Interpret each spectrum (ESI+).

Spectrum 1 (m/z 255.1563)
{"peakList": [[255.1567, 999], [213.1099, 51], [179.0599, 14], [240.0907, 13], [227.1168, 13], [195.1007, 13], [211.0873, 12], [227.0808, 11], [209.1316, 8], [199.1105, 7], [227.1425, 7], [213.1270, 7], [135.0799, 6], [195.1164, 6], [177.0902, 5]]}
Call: Ion formula probably C12H24NaO4+. Eluted at 9.3 min.

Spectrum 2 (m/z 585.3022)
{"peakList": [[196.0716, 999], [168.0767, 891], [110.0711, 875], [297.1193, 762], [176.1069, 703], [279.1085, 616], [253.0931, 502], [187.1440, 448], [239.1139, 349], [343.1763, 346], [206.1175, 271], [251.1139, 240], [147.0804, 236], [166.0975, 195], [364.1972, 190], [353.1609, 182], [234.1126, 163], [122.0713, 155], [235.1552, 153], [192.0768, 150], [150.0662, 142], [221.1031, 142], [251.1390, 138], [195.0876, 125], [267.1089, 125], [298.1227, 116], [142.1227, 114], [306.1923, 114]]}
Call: Ion C29H41N6O7+, likely [M+H]+ of C29H40N6O7; structure open. Eluted at 9.4 min.
Peak formulas, by exact mass: 110.0711 C5H8N3+; 122.0713 C6H8N3+; 142.1227 C8H16NO+; 147.0804 C10H11O+; 150.0662 C7H8N3O+; 166.0975 C8H12N3O+; 168.0767 C7H10N3O2+; 176.1069 C11H14NO+; 187.1440 C9H19N2O2+; 192.0768 C9H10N3O2+; 195.0876 C8H11N4O2+; 196.0716 C8H10N3O3+; 206.1175 C12H16NO2+; 221.1031 C10H13N4O2+; 234.1126 C13H16NO3+; 235.1552 C12H19N4O+; 239.1139 C10H15N4O3+; 251.1139 C11H15N4O3+; 251.1390 C13H19N2O3+; 253.0931 C10H13N4O4+; 267.1089 C11H15N4O4+; 279.1085 C12H15N4O4+; 297.1193 C12H17N4O5+; 306.1923 C15H24N5O2+; 343.1763 C18H23N4O3+; 353.1609 C19H21N4O3+; 364.1972 C17H26N5O4+

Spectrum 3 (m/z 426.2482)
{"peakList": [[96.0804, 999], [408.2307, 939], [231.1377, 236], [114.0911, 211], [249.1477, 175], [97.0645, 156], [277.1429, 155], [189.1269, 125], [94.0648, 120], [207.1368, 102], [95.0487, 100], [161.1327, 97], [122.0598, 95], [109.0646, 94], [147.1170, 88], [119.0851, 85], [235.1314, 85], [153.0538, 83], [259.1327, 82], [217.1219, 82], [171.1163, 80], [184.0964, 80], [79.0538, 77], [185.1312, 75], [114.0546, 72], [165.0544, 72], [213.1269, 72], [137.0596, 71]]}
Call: Ion C22H36NO7+, likely [M+H]+ of C22H35NO7; structure open. Eluted at 9.4 min.
Peak formulas, by exact mass: 79.0538 C6H7+; 94.0648 C6H8N+; 95.0487 C6H7O+; 96.0804 C6H10N+; 97.0645 C6H9O+; 109.0646 C7H9O+; 114.0546 C5H8NO2+; 114.0911 C6H12NO+; 119.0851 C9H11+; 122.0598 C7H8NO+; 137.0596 C8H9O2+; 147.1170 C11H15+; 153.0538 C8H9O3+; 161.1327 C12H17+; 165.0544 C9H9O3+; 171.1163 C13H15+; 184.0964 C9H14NO3+; 185.1312 C14H17+; 189.1269 C13H17O+; 207.1368 C13H19O2+; 213.1269 C15H17O+; 217.1219 C14H17O2+; 231.1377 C15H19O2+; 235.1314 C14H19O3+; 249.1477 C15H21O3+; 277.1429 C16H21O4+

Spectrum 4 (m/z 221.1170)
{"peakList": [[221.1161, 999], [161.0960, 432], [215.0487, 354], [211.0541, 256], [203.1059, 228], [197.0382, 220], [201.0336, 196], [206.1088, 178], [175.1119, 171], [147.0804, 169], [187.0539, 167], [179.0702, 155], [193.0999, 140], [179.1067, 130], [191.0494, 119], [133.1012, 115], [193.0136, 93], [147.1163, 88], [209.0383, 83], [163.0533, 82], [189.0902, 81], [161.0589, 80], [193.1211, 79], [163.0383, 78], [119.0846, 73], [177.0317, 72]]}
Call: Ion formula probably C13H17O3+. Eluted at 9.5 min.

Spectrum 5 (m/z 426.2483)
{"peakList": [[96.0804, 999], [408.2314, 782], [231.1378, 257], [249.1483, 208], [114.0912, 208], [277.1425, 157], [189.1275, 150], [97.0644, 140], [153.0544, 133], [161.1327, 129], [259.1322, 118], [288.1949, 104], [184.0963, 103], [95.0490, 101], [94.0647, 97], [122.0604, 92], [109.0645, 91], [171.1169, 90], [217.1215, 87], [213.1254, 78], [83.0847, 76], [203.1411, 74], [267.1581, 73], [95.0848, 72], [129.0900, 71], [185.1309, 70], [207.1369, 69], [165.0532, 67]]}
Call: Ion C22H36NO7+, likely [M+H]+ of C22H35NO7; structure open. Eluted at 9.5 min.
Peak formulas, by exact mass: 83.0847 C6H11+; 94.0647 C6H8N+; 95.0490 C6H7O+; 95.0848 C7H11+; 96.0804 C6H10N+; 97.0644 C6H9O+; 109.0645 C7H9O+; 114.0912 C6H12NO+; 122.0604 C7H8NO+; 129.0900 C7H13O2+; 153.0544 C8H9O3+; 161.1327 C12H17+; 171.1169 C13H15+; 184.0963 C9H14NO3+; 189.1275 C13H17O+; 207.1369 C13H19O2+; 217.1215 C14H17O2+; 231.1378 C15H19O2+; 249.1483 C15H21O3+; 267.1581 C15H23O4+; 277.1425 C16H21O4+; 288.1949 C18H26NO2+

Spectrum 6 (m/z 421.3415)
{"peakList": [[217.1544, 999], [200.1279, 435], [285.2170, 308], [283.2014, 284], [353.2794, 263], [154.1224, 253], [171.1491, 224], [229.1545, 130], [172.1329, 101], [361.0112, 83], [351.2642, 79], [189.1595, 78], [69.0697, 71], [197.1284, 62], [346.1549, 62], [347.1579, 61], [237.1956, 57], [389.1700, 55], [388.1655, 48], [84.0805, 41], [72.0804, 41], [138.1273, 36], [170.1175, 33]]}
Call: Ion formula probably C25H45N2O3+. Eluted at 9.6 min.
Peak formulas, by exact mass: 69.0697 C5H9+; 72.0804 C4H10N+; 84.0805 C5H10N+; 154.1224 C9H16NO+; 171.1491 C9H19N2O+; 172.1329 C9H18NO2+; 189.1595 C9H21N2O2+; 197.1284 C10H17N2O2+; 200.1279 C10H18NO3+; 217.1544 C10H21N2O3+; 229.1545 C11H21N2O3+; 237.1956 C14H25N2O+; 283.2014 C15H27N2O3+; 285.2170 C15H29N2O3+; 351.2642 C20H35N2O3+ (loss of C5H10); 353.2794 C20H37N2O3+ (loss of C5H8)

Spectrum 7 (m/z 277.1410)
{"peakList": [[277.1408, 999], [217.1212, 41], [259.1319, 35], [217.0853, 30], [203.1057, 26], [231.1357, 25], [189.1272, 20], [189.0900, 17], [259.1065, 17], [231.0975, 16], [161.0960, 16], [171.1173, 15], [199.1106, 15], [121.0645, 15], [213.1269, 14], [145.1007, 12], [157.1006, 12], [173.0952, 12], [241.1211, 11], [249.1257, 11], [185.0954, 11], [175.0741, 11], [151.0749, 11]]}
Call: Ion formula probably C14H22NaO4+. A better scan would help confirm this. Eluted at 9.6 min.
Peak formulas, by exact mass: 121.0645 C8H9O+; 145.1007 C11H13+; 151.0749 C9H11O2+; 157.1006 C12H13+; 161.0960 C11H13O+; 171.1173 C13H15+; 173.0952 C12H13O+; 175.0741 C11H11O2+; 185.0954 C13H13O+ (loss of CH9NaO3); 189.0900 C12H13O2+ (loss of C2H9NaO2); 189.1272 C13H17O+ (loss of CH5NaO3); 199.1106 C14H15O+ (loss of H7NaO3); 203.1057 C13H15O2+ (loss of CH7NaO2); 217.1212 C14H17O2+ (loss of H5NaO2); 231.1357 C13H20NaO2+ (loss of CH2O2); 277.1408 C14H22NaO4+ precursor

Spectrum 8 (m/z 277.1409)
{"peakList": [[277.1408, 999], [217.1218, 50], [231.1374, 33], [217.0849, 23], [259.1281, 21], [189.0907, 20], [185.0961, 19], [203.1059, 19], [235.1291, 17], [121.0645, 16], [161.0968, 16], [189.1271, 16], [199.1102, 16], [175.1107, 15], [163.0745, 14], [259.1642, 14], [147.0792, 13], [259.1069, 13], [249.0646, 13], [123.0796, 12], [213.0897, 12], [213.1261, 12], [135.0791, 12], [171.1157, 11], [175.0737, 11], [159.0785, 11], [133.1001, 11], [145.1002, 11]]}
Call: Ion formula probably C14H22NaO4+. A better scan would help confirm this. Eluted at 9.7 min.
Peak formulas, by exact mass: 121.0645 C8H9O+; 123.0796 C8H11O+; 133.1001 C10H13+; 145.1002 C11H13+; 147.0792 C10H11O+; 159.0785 C9H12NaO+; 163.0745 C10H11O2+; 171.1157 C13H15+; 175.1107 C12H15O+; 185.0961 C13H13O+ (loss of CH9NaO3); 189.0907 C12H13O2+ (loss of C2H9NaO2); 189.1271 C13H17O+ (loss of CH5NaO3); 203.1059 C13H15O2+ (loss of CH7NaO2); 217.1218 C14H17O2+ (loss of H5NaO2); 235.1291 C12H20NaO3+ (loss of C2H2O); 277.1408 C14H22NaO4+ precursor

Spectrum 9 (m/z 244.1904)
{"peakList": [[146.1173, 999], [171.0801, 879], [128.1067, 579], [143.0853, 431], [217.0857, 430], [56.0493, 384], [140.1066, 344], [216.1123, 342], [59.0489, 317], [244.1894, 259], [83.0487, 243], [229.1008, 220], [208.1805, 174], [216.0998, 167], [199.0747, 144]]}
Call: Ion formula probably C13H26NO3+. Eluted at 9.8 min.
Possible structures for C13H25NO3 [M+H]+ (probability): CC(C)(O)CON1C(C)(C)CC(=O)CC1(C)C (0.24); 7-(hexanoylamino)heptanoic acid, CCCCCC(=O)NCCCCCCC(=O)O (0.14); not listed (0.62)
Peak formulas, by exact mass: 56.0493 C3H6N+; 59.0489 C3H7O+; 83.0487 C5H7O+; 128.1067 C7H14NO+; 140.1066 C8H14NO+; 146.1173 C7H16NO2+ (loss of C6H10O); 244.1894 C13H26NO3+ precursor

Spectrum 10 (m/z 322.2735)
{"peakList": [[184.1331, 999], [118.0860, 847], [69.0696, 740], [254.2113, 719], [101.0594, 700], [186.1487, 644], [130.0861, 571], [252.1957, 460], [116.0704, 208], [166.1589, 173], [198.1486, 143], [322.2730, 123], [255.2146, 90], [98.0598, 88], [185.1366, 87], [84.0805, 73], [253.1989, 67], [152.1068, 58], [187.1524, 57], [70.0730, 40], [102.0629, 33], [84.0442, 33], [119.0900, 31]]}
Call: Ion C20H36NO2+, likely [M+H]+ of C20H35NO2; structure open. Eluted at 10.1 min.
Peak formulas, by exact mass: 69.0696 C5H9+; 84.0805 C5H10N+; 98.0598 C5H8NO+; 101.0594 C5H9O2+; 116.0704 C5H10NO2+; 118.0860 C5H12NO2+; 130.0861 C6H12NO2+; 152.1068 C9H14NO+; 166.1589 C11H20N+; 184.1331 C10H18NO2+; 186.1487 C10H20NO2+; 198.1486 C11H20NO2+; 252.1957 C15H26NO2+ (loss of C5H10); 254.2113 C15H28NO2+ (loss of C5H8); 322.2730 C20H36NO2+ precursor

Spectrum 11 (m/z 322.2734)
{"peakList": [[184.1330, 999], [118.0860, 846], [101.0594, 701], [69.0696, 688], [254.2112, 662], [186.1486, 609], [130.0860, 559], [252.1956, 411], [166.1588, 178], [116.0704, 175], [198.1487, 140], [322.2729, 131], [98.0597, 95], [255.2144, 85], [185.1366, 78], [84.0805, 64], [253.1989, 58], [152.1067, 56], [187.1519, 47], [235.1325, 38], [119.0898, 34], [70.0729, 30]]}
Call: Ion C20H36NO2+, likely [M+H]+ of C20H35NO2; structure open. Eluted at 10.1 min.
Peak formulas, by exact mass: 69.0696 C5H9+; 84.0805 C5H10N+; 98.0597 C5H8NO+; 101.0594 C5H9O2+; 116.0704 C5H10NO2+; 118.0860 C5H12NO2+; 130.0860 C6H12NO2+; 152.1067 C9H14NO+; 166.1588 C11H20N+; 184.1330 C10H18NO2+; 186.1486 C10H20NO2+; 198.1487 C11H20NO2+; 252.1956 C15H26NO2+ (loss of C5H10); 254.2112 C15H28NO2+ (loss of C5H8); 322.2729 C20H36NO2+ precursor

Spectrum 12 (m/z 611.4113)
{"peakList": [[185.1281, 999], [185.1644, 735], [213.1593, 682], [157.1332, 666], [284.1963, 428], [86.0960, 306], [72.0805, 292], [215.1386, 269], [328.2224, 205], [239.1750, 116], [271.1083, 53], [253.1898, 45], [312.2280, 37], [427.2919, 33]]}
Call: Ion C30H55N6O7+, likely [M+H]+ of C30H54N6O7; structure open. Eluted at 10.1 min.
Peak formulas, by exact mass: 72.0805 C4H10N+; 86.0960 C5H12N+; 157.1332 C8H17N2O+; 185.1281 C9H17N2O2+; 185.1644 C10H21N2O+; 213.1593 C11H21N2O2+; 215.1386 C10H19N2O3+; 239.1750 C13H23N2O2+; 253.1898 C14H25N2O2+; 284.1963 C14H26N3O3+; 328.2224 C16H30N3O4+

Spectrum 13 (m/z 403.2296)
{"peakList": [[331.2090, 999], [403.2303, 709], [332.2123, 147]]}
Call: Ion C18H36NaO8+, likely [M+Na]+ of C18H36O8; structure open. Eluted at 10.2 min.
Possible structures for C18H36O8 [M+Na]+ (probability): CC(O)COC(C)COC(C)COC(C)COC(C)COCCC(=O)O (0.30); CCC(C)COCCOCCOCCOCCOCCOCCC(=O)O (0.12); CC(O)COC(C)COC(C)COC(C)COC(C)COC(C)C(=O)O (in silico) (0.03); not listed (0.55)
Peak formulas, by exact mass: 331.2090 C15H32NaO6+ (loss of C3H4O2); 403.2303 C18H36NaO8+ precursor

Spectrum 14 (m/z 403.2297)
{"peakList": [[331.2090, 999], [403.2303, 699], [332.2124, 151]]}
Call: Ion C18H36NaO8+, likely [M+Na]+ of C18H36O8; structure open. Eluted at 10.2 min.
Possible structures for C18H36O8 [M+Na]+ (probability): CC(O)COC(C)COC(C)COC(C)COC(C)COCCC(=O)O (0.30); CCC(C)COCCOCCOCCOCCOCCOCCC(=O)O (0.12); CC(O)COC(C)COC(C)COC(C)COC(C)COC(C)C(=O)O (in silico) (0.03); not listed (0.55)
Peak formulas, by exact mass: 331.2090 C15H32NaO6+ (loss of C3H4O2); 403.2303 C18H36NaO8+ precursor

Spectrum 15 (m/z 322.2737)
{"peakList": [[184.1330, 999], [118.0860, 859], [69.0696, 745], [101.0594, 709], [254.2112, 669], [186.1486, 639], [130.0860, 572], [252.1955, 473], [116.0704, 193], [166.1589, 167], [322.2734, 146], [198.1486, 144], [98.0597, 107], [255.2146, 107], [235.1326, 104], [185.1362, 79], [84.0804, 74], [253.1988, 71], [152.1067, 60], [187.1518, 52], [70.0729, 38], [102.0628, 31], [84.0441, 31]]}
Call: Ion C20H36NO2+, likely [M+H]+ of C20H35NO2; structure open. Eluted at 10.2 min.
Peak formulas, by exact mass: 69.0696 C5H9+; 84.0804 C5H10N+; 98.0597 C5H8NO+; 101.0594 C5H9O2+; 116.0704 C5H10NO2+; 118.0860 C5H12NO2+; 130.0860 C6H12NO2+; 152.1067 C9H14NO+; 166.1589 C11H20N+; 184.1330 C10H18NO2+; 186.1486 C10H20NO2+; 198.1486 C11H20NO2+; 252.1955 C15H26NO2+ (loss of C5H10); 254.2112 C15H28NO2+ (loss of C5H8); 322.2734 C20H36NO2+ precursor

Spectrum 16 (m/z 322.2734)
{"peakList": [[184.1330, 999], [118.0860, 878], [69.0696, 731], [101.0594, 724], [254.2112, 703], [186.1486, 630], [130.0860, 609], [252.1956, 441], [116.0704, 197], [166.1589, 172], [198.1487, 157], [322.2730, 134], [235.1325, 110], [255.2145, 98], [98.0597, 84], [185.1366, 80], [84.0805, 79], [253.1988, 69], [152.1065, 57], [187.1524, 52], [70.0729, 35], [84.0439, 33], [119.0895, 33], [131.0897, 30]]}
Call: Ion C20H36NO2+, likely [M+H]+ of C20H35NO2; structure open. Eluted at 10.2 min.
Peak formulas, by exact mass: 69.0696 C5H9+; 84.0805 C5H10N+; 98.0597 C5H8NO+; 101.0594 C5H9O2+; 116.0704 C5H10NO2+; 118.0860 C5H12NO2+; 130.0860 C6H12NO2+; 152.1065 C9H14NO+; 166.1589 C11H20N+; 184.1330 C10H18NO2+; 186.1486 C10H20NO2+; 198.1487 C11H20NO2+; 252.1956 C15H26NO2+ (loss of C5H10); 254.2112 C15H28NO2+ (loss of C5H8); 322.2730 C20H36NO2+ precursor

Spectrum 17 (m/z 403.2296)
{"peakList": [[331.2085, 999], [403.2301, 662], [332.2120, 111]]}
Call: Ion C18H36NaO8+, likely [M+Na]+ of C18H36O8; structure open. Eluted at 10.3 min.
Possible structures for C18H36O8 [M+Na]+ (probability): CC(O)COC(C)COC(C)COC(C)COC(C)COCCC(=O)O (0.30); CCC(C)COCCOCCOCCOCCOCCOCCC(=O)O (0.12); CC(O)COC(C)COC(C)COC(C)COC(C)COC(C)C(=O)O (in silico) (0.03); not listed (0.55)
Peak formulas, by exact mass: 331.2085 C15H32NaO6+ (loss of C3H4O2); 403.2301 C18H36NaO8+ precursor

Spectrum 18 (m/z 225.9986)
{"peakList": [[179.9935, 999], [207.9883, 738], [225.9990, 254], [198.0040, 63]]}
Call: [M+H]+ of C9H7NO2S2, probably 2-(1,3-benzothiazol-2-ylsulfanyl)acetic acid, O=C(O)CSc1nc2ccccc2s1. Likely class: Benzothiazoles. Eluted at 10.4 min.
Possible structures for C9H7NO2S2 [M+H]+ (probability): 2-(1,3-benzothiazol-2-ylsulfanyl)acetic acid, O=C(O)CSc1nc2ccccc2s1 (0.79); not listed (0.21)
Peak formulas, by exact mass: 179.9935 C8H6NS2+ (loss of CH2O2); 198.0040 C8H8NOS2+ (loss of CO); 207.9883 C9H6NOS2+ (loss of H2O); 225.9990 C9H8NO2S2+ precursor

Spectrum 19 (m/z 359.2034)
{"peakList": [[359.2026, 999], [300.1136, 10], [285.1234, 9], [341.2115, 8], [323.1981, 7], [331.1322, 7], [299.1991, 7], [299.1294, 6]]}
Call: Ion formula probably C16H32NaO7+. Another ion of the same compound would help confirm this. Eluted at 10.5 min.

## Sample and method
Source given for the study: environmental samples
MS platform: Q Exactive
Study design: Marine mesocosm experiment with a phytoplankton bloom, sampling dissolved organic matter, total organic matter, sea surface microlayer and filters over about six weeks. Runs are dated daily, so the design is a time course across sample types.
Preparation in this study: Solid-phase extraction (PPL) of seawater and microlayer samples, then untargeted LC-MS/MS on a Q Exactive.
Setting: seaspray mesocosm
Material: dissolved organic matter
Extract: solid-phase extraction (PPL)
Data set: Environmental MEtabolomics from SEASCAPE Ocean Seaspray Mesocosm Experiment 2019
